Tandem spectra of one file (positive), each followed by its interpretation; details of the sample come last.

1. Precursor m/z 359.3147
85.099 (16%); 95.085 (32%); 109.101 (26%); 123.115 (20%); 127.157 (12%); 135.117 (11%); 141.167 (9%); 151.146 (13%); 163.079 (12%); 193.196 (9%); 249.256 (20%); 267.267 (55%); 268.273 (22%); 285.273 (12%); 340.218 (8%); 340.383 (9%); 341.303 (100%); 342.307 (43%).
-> Composition C21H43O4+; not identified further. A better scan would help confirm this. Confidence 0.97. Elutes at 8.1 min.
Peak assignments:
  m/z 341.303 C21H41O3+ (H2O lost)
  m/z 267.267 C18H35O+ (C3H8O3 lost)
  m/z 249.256 C18H33+
  m/z 193.196 C14H25+
  m/z 135.117 C10H15+
  m/z 109.101 C8H13+
  m/z 95.085 C7H11+

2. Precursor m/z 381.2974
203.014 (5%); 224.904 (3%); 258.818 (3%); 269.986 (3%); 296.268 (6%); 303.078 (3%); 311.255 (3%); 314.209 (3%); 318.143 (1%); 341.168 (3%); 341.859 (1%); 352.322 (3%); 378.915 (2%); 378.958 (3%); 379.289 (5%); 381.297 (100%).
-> Composition C21H42NaO4+; not identified further. This ion alone may not settle the call. Elutes at 8.1 min.

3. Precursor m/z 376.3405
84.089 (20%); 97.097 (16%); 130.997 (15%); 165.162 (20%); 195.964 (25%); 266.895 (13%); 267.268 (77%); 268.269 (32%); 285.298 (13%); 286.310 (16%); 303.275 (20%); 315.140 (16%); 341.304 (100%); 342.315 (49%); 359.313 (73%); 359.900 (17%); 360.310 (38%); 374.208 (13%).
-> Tentative composition C21H46NO4+. This ion alone may not settle the call. Confidence 0.71. Elutes at 8.1 min.
Peak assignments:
  m/z 360.310 C20H42NO4+ (CH4 lost)
  m/z 359.313 C21H43O4+ (NH3 lost)
  m/z 341.304 C21H41O3+ (H2O + NH3 lost)
  m/z 286.310 C18H40NO+ (C3H6O3 lost)
  m/z 267.268 C18H35O+

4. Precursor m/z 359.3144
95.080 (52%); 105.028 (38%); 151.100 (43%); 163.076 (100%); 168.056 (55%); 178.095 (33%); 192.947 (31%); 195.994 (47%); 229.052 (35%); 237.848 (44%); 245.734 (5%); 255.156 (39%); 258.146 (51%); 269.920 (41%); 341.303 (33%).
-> Composition C21H43O4+; not identified further. A better scan would help confirm this. Some main peaks are unassigned, so the spectrum may be mixed. Elutes at 8.2 min.

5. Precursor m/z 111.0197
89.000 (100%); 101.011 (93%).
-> Tentative composition C2H8O3P+. A better scan would help confirm this. Some main peaks are unassigned, so the spectrum may be mixed. Elutes at 8.3 min.

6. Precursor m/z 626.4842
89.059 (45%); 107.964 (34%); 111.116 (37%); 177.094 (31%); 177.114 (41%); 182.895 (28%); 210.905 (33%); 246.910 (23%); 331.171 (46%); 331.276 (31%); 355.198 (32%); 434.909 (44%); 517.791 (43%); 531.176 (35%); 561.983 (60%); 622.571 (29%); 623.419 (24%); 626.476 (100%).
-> Low-mass fragments fit 111.116 C8H15+, 89.059 C4H9O2+. Elutes at 8.3 min.

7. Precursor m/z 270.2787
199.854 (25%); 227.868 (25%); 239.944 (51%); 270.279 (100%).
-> Tentative composition C17H36NO+. A better scan would help confirm this. Elutes at 8.4 min.

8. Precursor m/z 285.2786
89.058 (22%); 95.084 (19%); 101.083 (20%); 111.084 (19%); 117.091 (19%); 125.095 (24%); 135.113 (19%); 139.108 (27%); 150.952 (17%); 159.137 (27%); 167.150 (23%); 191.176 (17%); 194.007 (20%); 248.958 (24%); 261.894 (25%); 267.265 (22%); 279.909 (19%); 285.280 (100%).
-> Tentative composition C18H37O2+. Some main peaks are unassigned, so the spectrum may be mixed. Elutes at 8.5 min.

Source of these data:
Study organism: Homo sapiens
Acquired on: maXis
Material: personal beauty product
Method: UPLC-Q-TOF maXis positive mode
Title: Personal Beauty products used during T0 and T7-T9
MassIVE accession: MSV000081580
